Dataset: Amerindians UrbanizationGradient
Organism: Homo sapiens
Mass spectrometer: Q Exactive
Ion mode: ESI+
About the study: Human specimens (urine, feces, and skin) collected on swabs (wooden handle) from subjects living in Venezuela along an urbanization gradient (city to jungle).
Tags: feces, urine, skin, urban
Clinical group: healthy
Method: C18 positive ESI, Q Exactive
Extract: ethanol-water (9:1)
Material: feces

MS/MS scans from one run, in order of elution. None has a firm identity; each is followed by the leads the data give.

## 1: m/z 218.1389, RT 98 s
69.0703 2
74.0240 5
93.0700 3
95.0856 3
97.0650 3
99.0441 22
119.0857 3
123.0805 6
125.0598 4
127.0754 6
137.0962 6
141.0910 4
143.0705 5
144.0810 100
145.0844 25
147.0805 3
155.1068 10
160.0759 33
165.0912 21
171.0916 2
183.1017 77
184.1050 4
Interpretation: C10H20NO4+; most likely C10H16O4 as [M+NH4]+. No structure assigned.

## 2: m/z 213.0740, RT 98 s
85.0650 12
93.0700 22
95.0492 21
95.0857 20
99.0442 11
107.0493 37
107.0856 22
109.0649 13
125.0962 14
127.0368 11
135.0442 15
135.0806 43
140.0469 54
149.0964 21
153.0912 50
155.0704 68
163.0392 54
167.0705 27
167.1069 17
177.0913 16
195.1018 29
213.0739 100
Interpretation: Tentative composition C8H14NaO5+. This spectrum alone may not be enough to confirm it. (p = 0.68).
Assigned peaks: 85.0650: C5H9O+; 93.0700: C7H9+; 95.0492: C6H7O+; 95.0857: C7H11+; 99.0442: C5H7O2+; 107.0493: C7H7O+; 109.0649: C7H9O+; 127.0368: C4H8NaO3+ (C4H6O2 lost); 135.0442: C8H7O2+ (H7NaO3 lost); 140.0469: C7H8O3+•; 155.0704: C8H11O3+ (H3NaO2 lost); 213.0739: precursor

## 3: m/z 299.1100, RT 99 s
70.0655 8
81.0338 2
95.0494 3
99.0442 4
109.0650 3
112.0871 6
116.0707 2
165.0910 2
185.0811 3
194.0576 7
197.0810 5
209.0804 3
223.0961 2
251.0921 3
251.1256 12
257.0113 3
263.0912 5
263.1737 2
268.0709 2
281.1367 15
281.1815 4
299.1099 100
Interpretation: Tentative composition C10H15N6O5+. This ion alone may not settle the call.

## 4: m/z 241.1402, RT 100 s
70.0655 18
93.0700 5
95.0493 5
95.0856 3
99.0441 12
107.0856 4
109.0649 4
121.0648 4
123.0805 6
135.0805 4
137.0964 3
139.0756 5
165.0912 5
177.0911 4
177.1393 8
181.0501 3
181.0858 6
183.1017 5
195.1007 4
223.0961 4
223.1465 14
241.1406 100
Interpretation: Formula: undetermined. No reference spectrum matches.

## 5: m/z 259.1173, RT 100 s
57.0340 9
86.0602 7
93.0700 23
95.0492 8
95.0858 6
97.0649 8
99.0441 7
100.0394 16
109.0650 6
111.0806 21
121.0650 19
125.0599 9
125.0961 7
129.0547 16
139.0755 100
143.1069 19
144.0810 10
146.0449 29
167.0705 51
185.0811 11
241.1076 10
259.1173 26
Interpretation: Tentative composition C12H19O6+. (p = 0.77).
Assigned peaks: 57.0340: C3H5O+; 93.0700: C7H9+; 95.0492: C6H7O+; 95.0858: C7H11+; 97.0649: C6H9O+; 99.0441: C5H7O2+; 109.0650: C7H9O+; 111.0806: C7H11O+; 121.0650: C8H9O+; 125.0599: C7H9O2+; 129.0547: C6H9O3+; 139.0755: C8H11O2+; 143.1069: C8H15O2+; 167.0705: C9H11O3+ (C3H8O3 lost); 185.0811: C9H13O4+ (C3H6O2 lost); 241.1076: C12H17O5+ (H2O lost); 259.1173: precursor

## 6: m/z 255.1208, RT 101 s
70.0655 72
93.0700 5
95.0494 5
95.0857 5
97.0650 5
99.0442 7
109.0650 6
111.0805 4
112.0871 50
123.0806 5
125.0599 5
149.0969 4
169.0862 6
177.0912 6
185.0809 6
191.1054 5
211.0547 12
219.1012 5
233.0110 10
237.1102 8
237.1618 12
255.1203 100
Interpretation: Mass differences fit H2O to 237.1102. Small ions: 99.0442 C5H7O2+, 97.0650 C6H9O+, 95.0857 C7H11+, 93.0700 C7H9+, 70.0655 C4H8N+. Formula: undetermined. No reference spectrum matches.

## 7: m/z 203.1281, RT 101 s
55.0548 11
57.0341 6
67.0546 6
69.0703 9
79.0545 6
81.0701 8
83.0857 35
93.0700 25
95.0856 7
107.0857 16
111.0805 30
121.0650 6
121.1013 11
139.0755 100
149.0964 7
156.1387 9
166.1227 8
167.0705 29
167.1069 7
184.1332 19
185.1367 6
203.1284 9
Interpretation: [M+H]+ of C10H18O4; a weak lead is Sebacic acid, O=C(O)CCCCCCCCC(=O)O or something close to it. (p = 0.51).
Candidates for C10H18O4 [M+H]+, with the chance of each: 0.42 Sebacic acid, O=C(O)CCCCCCCCC(=O)O; 0.58 not listed
Assigned peaks: 55.0548: C4H7+; 57.0341: C3H5O+; 67.0546: C5H7+; 69.0703: C5H9+; 79.0545: C6H7+; 81.0701: C6H9+; 83.0857: C6H11+; 93.0700: C7H9+; 95.0856: C7H11+; 107.0857: C8H11+ (C2H8O4 lost); 111.0805: C7H11O+ (C3H8O3 lost); 121.0650: C8H9O+ (C2H10O3 lost); 139.0755: C8H11O2+ (C2H8O2 lost); 149.0964: C10H13O+ (3 H2O lost); 167.1069: C10H15O2+ (2 H2O lost); 203.1284: precursor

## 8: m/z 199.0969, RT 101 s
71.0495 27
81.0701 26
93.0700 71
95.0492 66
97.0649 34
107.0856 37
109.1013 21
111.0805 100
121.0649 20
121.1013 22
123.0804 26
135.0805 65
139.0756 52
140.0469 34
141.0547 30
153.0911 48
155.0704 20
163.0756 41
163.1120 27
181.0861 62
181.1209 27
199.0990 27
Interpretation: C10H15O4+; most likely C10H14O4 as [M+H]+. No structure assigned. (p = 0.86).
Candidates for C10H14O4 [M+H]+, with the chance of each: 0.10 1-(2-methyl-5-oxooxolan-2-yl)pentane-1,4-dione, CC(=O)CCC(=O)C1(C)CCC(=O)O1; 0.90 not listed
Assigned peaks: 71.0495: C4H7O+; 81.0701: C6H9+; 93.0700: C7H9+; 95.0492: C6H7O+; 97.0649: C6H9O+; 107.0856: C8H11+ (C2H4O4 lost); 109.1013: C8H13+ (C2H2O4 lost); 111.0805: C7H11O+ (C3H4O3 lost); 121.0649: C8H9O+ (C2H6O3 lost); 135.0805: C9H11O+ (CH2O2 + H2O lost); 139.0756: C8H11O2+ (C2H4O2 lost); 140.0469: C7H8O3+•; 141.0547: C7H9O3+ (C3H6O lost); 153.0911: C9H13O2+ (CH2O2 lost); 155.0704: C8H11O3+ (C2H4O lost); 163.0756: C10H11O2+ (2 H2O lost); 181.0861: C10H13O3+ (H2O lost); 199.0990: precursor

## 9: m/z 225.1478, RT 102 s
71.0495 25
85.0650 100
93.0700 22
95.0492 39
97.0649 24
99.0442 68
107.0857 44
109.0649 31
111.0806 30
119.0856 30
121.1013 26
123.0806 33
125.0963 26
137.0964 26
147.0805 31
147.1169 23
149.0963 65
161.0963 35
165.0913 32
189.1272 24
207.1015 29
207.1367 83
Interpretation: C13H21O3+; most likely C13H20O3 as [M+H]+. No structure assigned. (p = 0.88).
Assigned peaks: 71.0495: C4H7O+; 85.0650: C5H9O+; 93.0700: C7H9+; 95.0492: C6H7O+; 97.0649: C6H9O+; 99.0442: C5H7O2+; 107.0857: C8H11+; 109.0649: C7H9O+; 111.0806: C7H11O+; 119.0856: C9H11+; 137.0964: C9H13O+ (C4H8O2 lost); 147.0805: C10H11O+ (C3H10O2 lost); 147.1169: C11H15+ (C2H6O3 lost); 149.0963: C10H13O+ (C3H8O2 lost); 161.0963: C11H13O+ (C2H8O2 lost); 165.0913: C10H13O2+ (C3H8O lost); 189.1272: C13H17O+ (2 H2O lost)

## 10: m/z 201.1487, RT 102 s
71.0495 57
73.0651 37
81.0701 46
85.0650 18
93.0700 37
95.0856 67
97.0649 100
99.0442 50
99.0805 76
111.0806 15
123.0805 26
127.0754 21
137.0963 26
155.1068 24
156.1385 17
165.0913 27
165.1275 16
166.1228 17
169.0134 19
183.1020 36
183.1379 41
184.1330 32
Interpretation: C11H21O3+; most likely C11H20O3 as [M+H]+. No structure assigned. (p = 0.86).
Assigned peaks: 71.0495: C4H7O+; 73.0651: C4H9O+; 81.0701: C6H9+; 85.0650: C5H9O+; 93.0700: C7H9+; 95.0856: C7H11+; 97.0649: C6H9O+; 99.0442: C5H7O2+; 99.0805: C6H11O+; 111.0806: C7H11O+ (C4H10O2 lost); 127.0754: C7H11O2+ (C4H10O lost); 137.0963: C9H13O+ (C2H8O2 lost); 155.1068: C9H15O2+ (C2H6O lost); 165.1275: C11H17O+ (2 H2O lost); 183.1379: C11H19O2+ (H2O lost)

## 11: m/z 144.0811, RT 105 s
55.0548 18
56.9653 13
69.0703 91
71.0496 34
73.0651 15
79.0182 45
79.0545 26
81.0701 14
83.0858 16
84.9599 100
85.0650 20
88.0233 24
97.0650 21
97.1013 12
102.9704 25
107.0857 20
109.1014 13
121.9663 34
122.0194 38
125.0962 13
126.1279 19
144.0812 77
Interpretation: Tentative composition C10H10N+. A better scan would help confirm this. Much of the strong signal is not assigned to this ion.

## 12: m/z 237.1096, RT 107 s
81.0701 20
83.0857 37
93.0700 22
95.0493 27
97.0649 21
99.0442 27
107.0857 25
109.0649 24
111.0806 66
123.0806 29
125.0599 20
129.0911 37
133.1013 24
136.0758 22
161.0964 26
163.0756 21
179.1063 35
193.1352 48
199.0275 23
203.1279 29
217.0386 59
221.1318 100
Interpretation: C11H18NaO4+; most likely C11H18O4 as [M+Na]+. No structure assigned. This ion alone may not settle the call. (p = 0.78).
Assigned peaks: 81.0701: C6H9+; 83.0857: C6H11+; 93.0700: C7H9+; 95.0493: C6H7O+; 97.0649: C6H9O+; 99.0442: C5H7O2+; 107.0857: C8H11+; 109.0649: C7H9O+; 111.0806: C7H11O+; 125.0599: C7H9O2+; 129.0911: C7H13O2+; 161.0964: C11H13O+ (H5NaO3 lost); 163.0756: C10H11O2+ (CH7NaO2 lost); 179.1063: C11H15O2+ (H3NaO2 lost)

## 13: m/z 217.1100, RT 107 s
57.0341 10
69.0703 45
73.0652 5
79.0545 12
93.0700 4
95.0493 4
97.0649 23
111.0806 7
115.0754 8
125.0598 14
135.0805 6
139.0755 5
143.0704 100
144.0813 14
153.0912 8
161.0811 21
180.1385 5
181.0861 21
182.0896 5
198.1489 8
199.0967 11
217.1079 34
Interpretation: C10H17O5+; most likely C10H16O5 as [M+H]+. No structure assigned. (p = 0.74).
Assigned peaks: 57.0341: C3H5O+; 69.0703: C5H9+; 73.0652: C4H9O+; 79.0545: C6H7+; 93.0700: C7H9+; 95.0493: C6H7O+; 97.0649: C6H9O+; 111.0806: C7H11O+; 115.0754: C6H11O2+; 125.0598: C7H9O2+ (C3H8O3 lost); 135.0805: C9H11O+ (CH6O4 lost); 139.0755: C8H11O2+ (C2H6O3 lost); 143.0704: C7H11O3+ (C3H6O2 lost); 153.0912: C9H13O2+ (CH2O2 + H2O lost); 161.0811: C7H13O4+ (C3H4O lost); 181.0861: C10H13O3+ (2 H2O lost); 199.0967: C10H15O4+ (H2O lost); 217.1079: precursor

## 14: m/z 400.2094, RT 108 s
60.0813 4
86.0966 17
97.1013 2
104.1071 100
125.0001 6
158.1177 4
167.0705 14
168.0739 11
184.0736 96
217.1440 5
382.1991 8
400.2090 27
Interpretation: A weak lead: LPC 8:0;O, C16H34NO8P, [M+H]+. (p = 0.62).
Assigned peaks: 60.0813: C3H10N+; 86.0966: C5H12N+; 104.1071: C5H14NO+; 125.0001: C2H6O4P+; 167.0705: C9H11O3+; 184.0736: C5H15NO4P+; 217.1440: C11H21O4+; 382.1991: C16H33NO7P+ (H2O lost); 400.2090: precursor

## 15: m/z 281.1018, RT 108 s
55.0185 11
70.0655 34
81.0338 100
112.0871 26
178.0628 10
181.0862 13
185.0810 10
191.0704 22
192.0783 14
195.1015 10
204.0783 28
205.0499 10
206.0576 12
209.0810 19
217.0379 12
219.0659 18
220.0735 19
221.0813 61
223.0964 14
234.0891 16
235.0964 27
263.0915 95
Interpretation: Mass differences fit H2O to 263.0915, CH2O2 to 235.0964, C2H4O2 to 221.0813, C3H2O3 to 195.1015. Small ions: 81.0338 C5H5O+, 70.0655 C4H8N+, 55.0185 C3H3O+. Formula: undetermined. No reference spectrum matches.
